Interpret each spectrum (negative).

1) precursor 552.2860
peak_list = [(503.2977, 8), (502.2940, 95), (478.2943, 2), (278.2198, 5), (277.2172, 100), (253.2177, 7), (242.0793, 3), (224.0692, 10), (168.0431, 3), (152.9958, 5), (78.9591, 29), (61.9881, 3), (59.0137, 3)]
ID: Peaks explained: 502.2940 C25H45NO7P-, 253.2177 C16H29O2-, 224.0692 C7H15NO5P-. Best ion formula, uncertain: C26H48ClNO7P-. (p = 0.81). CE 27.5.

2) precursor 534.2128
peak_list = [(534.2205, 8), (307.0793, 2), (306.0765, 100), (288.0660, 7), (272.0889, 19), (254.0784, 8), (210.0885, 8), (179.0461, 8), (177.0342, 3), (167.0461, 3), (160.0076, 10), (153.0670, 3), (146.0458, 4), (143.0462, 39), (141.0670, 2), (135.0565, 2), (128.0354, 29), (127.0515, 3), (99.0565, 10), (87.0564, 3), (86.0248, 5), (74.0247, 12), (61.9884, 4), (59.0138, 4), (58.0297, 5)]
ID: Peaks explained: 272.0889 C10H14N3O6-, 143.0462 C5H7N2O3-, 128.0354 C5H6NO3-, 74.0247 C2H4NO2-. C22H36N3O10S-; most likely C22H37N3O10S as [M-H]-. No structure assigned. CE 27.5.

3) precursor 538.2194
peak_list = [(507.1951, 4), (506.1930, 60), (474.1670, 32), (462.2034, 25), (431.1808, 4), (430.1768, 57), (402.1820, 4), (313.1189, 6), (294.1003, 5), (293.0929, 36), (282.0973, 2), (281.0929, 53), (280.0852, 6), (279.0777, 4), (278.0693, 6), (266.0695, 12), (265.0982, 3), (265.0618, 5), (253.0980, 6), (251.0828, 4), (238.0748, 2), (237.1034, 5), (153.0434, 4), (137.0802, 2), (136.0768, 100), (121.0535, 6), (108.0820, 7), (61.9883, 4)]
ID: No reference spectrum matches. No confident formula. Low-mass fragments fit 136.0768 C8H10NO-, 108.0820 C7H10N-. CE 27.5.

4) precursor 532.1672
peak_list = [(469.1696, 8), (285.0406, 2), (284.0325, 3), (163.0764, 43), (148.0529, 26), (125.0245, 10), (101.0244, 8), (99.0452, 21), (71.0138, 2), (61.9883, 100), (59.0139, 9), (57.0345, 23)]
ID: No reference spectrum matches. No confident formula. Low-mass fragments fit 125.0245 C6H5O3-, 101.0244 C4H5O3-, 99.0452 C5H7O2-, 59.0139 C2H3O2-, 57.0345 C3H5O-. CE 27.5.

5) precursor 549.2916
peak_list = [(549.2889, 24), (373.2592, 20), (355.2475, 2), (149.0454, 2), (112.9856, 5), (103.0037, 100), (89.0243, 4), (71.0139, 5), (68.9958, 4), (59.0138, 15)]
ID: Fragment formulas: 103.0037 C3H3O4-, 71.0139 C3H3O2-, 59.0138 C2H3O2-. Best ion formula, uncertain: C26H45O12-. (p = 0.65). CE 27.5.

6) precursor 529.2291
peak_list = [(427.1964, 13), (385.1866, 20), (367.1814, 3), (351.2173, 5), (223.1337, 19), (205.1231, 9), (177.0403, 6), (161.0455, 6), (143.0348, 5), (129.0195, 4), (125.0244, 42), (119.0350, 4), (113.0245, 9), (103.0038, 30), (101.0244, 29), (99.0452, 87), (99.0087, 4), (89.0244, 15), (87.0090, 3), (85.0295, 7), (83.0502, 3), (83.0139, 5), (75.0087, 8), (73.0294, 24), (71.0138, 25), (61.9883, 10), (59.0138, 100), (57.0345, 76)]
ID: Fragment formulas: 99.0452 C5H7O2-, 59.0138 C2H3O2-. [M-H]- of C25H38O12; a weak lead is CC1=CC(=O)CC(C)(C)C1(O)C=CC(C)OC1OC(COC(=O)CC(C)(O)CC(=O)O)C(O)C(O)C1O or something close to it. (p = 0.50). CE 27.5.
Ranked candidates for C25H38O12 [M-H]-: CC1=CC(=O)CC(C)(C)C1(O)C=CC(C)OC1OC(COC(=O)CC(C)(O)CC(=O)O)C(O)C(O)C1O (19%); CC1=CC(=O)CC(C)(C)C1(O)C=CC(C)OC1OC(CO)C(O)C(OC(=O)CC(C)(O)CC(=O)O)C1O (in silico) (3%); none of these (78%)

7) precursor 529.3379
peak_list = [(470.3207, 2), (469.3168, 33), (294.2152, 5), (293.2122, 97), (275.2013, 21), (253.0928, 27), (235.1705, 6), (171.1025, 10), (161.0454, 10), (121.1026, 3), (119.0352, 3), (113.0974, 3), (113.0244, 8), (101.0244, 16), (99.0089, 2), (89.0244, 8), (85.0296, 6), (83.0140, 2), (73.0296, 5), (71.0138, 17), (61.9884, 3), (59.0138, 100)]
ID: Fragment formulas: 293.2122 C18H29O3-, 59.0138 C2H3O2-. Best ion formula, uncertain: C28H49O9-. (p = 0.75). CE 27.5.

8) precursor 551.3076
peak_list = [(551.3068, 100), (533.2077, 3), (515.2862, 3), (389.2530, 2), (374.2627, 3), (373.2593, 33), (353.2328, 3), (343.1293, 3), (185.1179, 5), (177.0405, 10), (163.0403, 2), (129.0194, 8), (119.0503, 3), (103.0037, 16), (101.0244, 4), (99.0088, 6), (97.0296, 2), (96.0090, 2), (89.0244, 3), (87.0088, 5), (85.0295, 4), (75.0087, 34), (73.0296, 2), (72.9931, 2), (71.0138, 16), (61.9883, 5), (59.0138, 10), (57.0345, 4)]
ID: Fragments: 103.0037 C3H3O4-, 75.0087 C2H3O3-. Best ion formula, uncertain: C26H47O12-. (p = 0.87). CE 27.5.

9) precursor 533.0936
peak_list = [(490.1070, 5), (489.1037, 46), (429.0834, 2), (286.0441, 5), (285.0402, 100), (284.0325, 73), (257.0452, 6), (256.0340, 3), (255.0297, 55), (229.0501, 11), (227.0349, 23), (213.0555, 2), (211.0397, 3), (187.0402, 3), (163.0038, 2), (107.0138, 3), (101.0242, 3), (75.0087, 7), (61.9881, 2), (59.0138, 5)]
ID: Main product ions: 227.0349 C13H7O4-, 75.0087 C2H3O3-, 59.0138 C2H3O2-. The ion is C24H21O14-. CE 27.5.

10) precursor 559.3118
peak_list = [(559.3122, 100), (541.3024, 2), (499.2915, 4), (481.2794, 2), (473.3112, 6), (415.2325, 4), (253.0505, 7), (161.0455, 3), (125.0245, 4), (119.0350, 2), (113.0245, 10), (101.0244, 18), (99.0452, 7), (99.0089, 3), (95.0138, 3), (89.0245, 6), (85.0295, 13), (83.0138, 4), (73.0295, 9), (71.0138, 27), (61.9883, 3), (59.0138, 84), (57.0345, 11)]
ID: Fragment formulas: 101.0244 C4H5O3-, 71.0138 C3H3O2-, 59.0138 C2H3O2-. C28H47O11-; most likely C28H48O11 as [M-H]-. No structure assigned. (p = 0.79). CE 27.5.

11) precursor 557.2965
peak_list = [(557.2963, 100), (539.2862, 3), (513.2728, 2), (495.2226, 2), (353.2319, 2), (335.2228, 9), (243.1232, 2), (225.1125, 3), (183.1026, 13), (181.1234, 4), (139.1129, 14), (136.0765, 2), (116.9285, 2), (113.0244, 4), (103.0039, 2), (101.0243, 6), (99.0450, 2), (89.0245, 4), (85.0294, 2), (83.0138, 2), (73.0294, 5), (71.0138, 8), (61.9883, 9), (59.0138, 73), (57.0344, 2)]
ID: Assigned ions: 183.1026 C10H15O3-, 139.1129 C9H15O-, 59.0138 C2H3O2-. Best ion formula, uncertain: C28H45O11-. (p = 0.66). CE 27.5.

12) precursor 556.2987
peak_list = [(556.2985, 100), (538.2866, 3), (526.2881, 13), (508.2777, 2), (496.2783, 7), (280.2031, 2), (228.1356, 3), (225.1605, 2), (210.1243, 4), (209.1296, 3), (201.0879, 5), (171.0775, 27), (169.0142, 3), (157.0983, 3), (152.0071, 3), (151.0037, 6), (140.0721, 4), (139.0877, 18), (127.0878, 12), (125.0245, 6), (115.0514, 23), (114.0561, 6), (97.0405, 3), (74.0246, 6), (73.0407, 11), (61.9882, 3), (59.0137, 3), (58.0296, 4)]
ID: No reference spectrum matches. No confident formula. Precursor loses C2H4O2 to 496.2783. Low-mass fragments fit 140.0721 C7H10NO2-, 139.0877 C7H11N2O-, 127.0878 C6H11N2O-, 125.0245 C6H5O3-, 115.0514 C4H7N2O2-, 114.0561 C5H8NO2-, 74.0246 C2H4NO2-, 73.0407 C2H5N2O-. Often a marker: 74.0246 (glycinate); isomers are possible. CE 27.5.

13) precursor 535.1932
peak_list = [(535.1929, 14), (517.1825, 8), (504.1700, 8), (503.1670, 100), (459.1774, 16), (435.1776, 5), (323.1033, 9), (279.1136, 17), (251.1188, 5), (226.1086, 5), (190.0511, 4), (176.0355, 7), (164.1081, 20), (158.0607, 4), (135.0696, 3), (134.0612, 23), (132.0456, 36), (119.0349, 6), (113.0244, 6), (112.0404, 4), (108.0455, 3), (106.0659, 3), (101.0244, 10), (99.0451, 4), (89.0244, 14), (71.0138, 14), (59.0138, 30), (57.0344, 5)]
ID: Fragments: 164.1081 C10H14NO-, 134.0612 C8H8NO-, 132.0456 C8H6NO-, 59.0138 C2H3O2-. C25H31N2O11-; most likely C25H32N2O11 as [M-H]-. No structure assigned. (p = 0.91). CE 27.5.

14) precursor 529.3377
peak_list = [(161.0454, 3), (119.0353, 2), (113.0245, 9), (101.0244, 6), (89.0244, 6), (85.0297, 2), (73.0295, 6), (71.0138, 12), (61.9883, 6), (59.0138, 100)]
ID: Assigned ions: 113.0245 C5H5O3-, 101.0244 C4H5O3-, 89.0244 C3H5O3-, 73.0295 C3H5O2-, 71.0138 C3H3O2-, 59.0138 C2H3O2-. C28H49O9-; most likely C28H50O9 as [M-H]-. No structure assigned. (p = 0.75). CE 27.5.

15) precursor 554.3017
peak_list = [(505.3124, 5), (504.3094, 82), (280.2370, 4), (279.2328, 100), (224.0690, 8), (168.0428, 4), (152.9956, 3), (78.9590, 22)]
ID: Best ion formula, uncertain: C26H50ClNO7P-. CE 27.5.

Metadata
Species named by the depositors: Sedum alfredii
Mass spectrometer: Q Exactive
Title: Reference metabolome of Sedum alfredii, several tissues, redundant spectra removed
